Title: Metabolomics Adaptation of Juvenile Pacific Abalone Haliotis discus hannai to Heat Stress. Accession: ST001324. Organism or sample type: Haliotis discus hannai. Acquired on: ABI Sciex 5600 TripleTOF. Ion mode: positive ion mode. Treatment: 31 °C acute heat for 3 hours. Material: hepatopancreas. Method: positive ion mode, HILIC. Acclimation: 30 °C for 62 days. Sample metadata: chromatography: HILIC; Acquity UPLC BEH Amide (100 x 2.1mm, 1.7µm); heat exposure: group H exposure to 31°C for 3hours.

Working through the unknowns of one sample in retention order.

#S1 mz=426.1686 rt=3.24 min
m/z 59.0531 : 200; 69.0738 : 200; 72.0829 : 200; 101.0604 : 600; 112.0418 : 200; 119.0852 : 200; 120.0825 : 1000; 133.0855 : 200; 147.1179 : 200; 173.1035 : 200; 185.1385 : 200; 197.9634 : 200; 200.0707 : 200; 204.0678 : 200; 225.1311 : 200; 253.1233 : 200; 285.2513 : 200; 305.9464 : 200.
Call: Fragments with one fitting formula: 120.0825 C8H10N+, 112.0418 C5H6NO2+, 72.0829 C4H10N+. Possible markers: 120.0825 (phenylalanine immonium). No confident formula. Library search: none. The spectrum may be mixed.

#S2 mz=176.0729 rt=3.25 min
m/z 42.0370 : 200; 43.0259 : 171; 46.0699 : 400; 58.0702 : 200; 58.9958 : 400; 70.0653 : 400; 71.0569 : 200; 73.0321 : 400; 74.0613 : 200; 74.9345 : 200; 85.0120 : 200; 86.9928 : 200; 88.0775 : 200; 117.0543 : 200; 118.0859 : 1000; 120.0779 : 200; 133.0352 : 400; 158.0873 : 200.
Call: Best ion formula, uncertain: C7H14NO2S+. The call may need more than this one scan. Some main peaks are unassigned, so the spectrum may be mixed.

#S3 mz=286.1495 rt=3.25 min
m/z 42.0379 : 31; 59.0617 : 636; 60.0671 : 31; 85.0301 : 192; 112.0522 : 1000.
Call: Fragments with one fitting formula: 85.0301 C4H5O2+, 59.0617 C2H7N2+. Tentative formulas, best first: C11H20N5O4+ 0.41. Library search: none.

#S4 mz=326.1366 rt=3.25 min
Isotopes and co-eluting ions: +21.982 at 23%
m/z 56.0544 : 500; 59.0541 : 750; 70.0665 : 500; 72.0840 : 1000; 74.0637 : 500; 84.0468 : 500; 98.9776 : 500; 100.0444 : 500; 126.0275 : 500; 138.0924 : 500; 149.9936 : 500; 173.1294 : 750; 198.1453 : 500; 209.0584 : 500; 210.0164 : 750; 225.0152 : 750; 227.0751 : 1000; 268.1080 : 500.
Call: Fragments with one fitting formula: 70.0665 C4H8N+. Possible markers: 70.0665 (proline immonium). No confident formula. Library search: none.

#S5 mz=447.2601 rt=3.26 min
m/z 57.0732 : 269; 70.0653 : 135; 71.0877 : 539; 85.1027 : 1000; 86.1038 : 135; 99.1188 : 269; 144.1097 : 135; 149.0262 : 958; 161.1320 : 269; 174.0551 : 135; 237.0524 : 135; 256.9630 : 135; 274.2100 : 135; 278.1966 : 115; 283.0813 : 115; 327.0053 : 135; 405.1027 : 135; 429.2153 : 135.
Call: Fragments with one fitting formula: 99.1188 C7H15+, 85.1027 C6H13+, 71.0877 C5H11+, 70.0653 C4H8N+. No confident formula. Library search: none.

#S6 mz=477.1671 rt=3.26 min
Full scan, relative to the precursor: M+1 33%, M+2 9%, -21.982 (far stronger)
m/z 85.0314 : 53; 112.0507 : 214 = C4H6N3O+; 134.0322 : 731; 209.1660 : 53; 210.1508 : 107 = C12H20NO2+; 227.1937 : 53; 228.1627 : 53 = C12H22NO3+; 249.2901 : 53; 250.0829 : 1000; 251.1329 : 53; 327.2849 : 53; 336.2226 : 53; 337.2257 : 53; 418.3471 : 53; 436.3307 : 383; 454.3394 : 712; 459.1596 : 53 = C18H24N6NaO7+; 459.3523 : 53.
Call: [2M+Na]+ of C9H13N3O4; a weak lead is Deoxycytidine, N=c1ccn(C2CC(O)C(CO)O2)c(O)n1 or something close to it. Another ion of the same compound would help confirm this.

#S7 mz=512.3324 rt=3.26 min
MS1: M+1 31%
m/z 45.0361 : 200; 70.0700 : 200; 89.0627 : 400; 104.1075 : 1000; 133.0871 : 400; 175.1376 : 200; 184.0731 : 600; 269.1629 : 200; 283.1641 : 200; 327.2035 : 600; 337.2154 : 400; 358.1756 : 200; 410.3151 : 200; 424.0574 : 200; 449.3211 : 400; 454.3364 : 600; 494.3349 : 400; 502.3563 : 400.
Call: Fragments with one fitting formula: 104.1075 C5H14NO+. Possible markers: 104.1075 (choline). No confident formula. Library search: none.

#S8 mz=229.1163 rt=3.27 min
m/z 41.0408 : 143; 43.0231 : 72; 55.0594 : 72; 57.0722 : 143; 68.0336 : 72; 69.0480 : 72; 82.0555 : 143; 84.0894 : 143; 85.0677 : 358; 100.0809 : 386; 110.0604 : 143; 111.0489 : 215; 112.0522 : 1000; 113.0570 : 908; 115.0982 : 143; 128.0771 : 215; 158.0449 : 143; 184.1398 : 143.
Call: Best ion formula, uncertain: C10H17N2O4+. Another ion of the same compound would help confirm this.

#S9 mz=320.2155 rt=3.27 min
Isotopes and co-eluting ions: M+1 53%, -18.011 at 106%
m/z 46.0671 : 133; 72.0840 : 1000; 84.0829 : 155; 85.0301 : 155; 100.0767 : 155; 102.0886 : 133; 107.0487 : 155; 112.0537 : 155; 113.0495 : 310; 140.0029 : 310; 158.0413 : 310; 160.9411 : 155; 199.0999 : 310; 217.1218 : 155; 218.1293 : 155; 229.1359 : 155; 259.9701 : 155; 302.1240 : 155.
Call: Fragments with one fitting formula: 85.0301 C4H5O2+, 84.0829 C5H10N+, 46.0671 C2H8N+. Possible markers: 84.0829 (lysine or pipecolate immonium). No confident formula. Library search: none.

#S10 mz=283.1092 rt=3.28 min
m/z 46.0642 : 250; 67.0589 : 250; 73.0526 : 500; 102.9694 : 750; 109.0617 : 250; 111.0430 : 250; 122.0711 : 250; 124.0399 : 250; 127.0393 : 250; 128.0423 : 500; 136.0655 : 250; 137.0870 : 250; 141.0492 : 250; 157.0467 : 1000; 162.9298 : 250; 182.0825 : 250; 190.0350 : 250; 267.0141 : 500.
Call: Fragments with one fitting formula: 46.0642 C2H8N+. No confident formula. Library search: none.

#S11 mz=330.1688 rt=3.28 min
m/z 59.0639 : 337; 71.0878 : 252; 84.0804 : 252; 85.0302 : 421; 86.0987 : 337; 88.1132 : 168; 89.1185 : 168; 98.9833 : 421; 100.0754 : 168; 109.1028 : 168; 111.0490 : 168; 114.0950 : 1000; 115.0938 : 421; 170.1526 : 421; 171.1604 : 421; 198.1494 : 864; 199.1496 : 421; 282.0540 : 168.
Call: Fragments with one fitting formula: 171.1604 C8H19N4+, 109.1028 C8H13+, 88.1132 C5H14N+, 86.0987 C5H12N+, 85.0302 C4H5O2+, 84.0804 C5H10N+. Possible markers: 86.0987 (leucine or isoleucine immonium), 84.0804 (lysine or pipecolate immonium). No confident formula. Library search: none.

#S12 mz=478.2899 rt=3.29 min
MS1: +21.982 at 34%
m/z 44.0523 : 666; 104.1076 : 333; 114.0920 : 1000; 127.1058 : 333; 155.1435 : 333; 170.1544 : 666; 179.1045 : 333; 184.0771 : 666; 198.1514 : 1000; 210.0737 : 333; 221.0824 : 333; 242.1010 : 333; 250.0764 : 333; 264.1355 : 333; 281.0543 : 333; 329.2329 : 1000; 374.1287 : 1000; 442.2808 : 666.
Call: Best ion formula, uncertain: C23H45NO7P+. The call may need more than this one scan.

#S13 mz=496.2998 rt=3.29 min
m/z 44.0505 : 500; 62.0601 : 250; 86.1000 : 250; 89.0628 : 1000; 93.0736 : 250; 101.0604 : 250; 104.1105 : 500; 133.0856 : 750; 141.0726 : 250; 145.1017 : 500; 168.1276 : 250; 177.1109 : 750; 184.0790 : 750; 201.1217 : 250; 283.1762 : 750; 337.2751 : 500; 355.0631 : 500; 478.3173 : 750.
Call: Fragments with one fitting formula: 62.0601 C2H8NO+, 44.0505 C2H6N+. No confident formula. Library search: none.

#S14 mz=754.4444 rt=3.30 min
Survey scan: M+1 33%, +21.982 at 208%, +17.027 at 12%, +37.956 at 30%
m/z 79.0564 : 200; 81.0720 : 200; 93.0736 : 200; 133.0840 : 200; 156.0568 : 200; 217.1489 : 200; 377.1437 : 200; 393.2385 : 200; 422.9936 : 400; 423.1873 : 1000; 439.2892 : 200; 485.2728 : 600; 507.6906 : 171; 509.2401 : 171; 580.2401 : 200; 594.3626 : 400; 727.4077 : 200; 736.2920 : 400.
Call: Fragments with one fitting formula: 81.0720 C6H9+, 79.0564 C6H7+. No confident formula. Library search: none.

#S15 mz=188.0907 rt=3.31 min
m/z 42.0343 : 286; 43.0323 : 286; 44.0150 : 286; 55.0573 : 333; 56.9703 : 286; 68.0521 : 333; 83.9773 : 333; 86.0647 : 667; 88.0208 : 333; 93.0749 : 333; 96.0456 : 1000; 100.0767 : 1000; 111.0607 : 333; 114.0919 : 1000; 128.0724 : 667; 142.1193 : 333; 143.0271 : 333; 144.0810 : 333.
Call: Best ion formula, uncertain: C8H14NO4+. Some main peaks are unassigned, so the spectrum may be mixed.
